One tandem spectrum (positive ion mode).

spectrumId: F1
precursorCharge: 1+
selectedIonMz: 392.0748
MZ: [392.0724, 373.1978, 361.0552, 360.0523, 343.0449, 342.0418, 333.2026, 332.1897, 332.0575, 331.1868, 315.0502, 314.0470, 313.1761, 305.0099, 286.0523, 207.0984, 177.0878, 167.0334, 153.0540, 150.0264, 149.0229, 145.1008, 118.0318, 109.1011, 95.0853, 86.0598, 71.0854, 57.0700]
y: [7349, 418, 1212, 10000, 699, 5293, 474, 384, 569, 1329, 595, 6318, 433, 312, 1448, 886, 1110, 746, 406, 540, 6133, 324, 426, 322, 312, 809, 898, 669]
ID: Low-mass fragments fit 86.0598 C4H8NO+, 71.0854 C5H11+, 57.0700 C4H9+. Retention time: 4.7 min.

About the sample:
Organism or sample type: Alternaria
Acquired on: Q Exactive
Preparation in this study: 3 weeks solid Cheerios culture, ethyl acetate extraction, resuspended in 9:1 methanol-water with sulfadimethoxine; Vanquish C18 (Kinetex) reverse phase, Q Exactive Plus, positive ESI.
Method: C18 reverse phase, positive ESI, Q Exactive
Material: fungal culture extract
Time: 3 weeks
Extract: ethyl acetate
Project: Chemical and Genetic Fungal Diversity
Tags: LCMS, ALTERNARIA
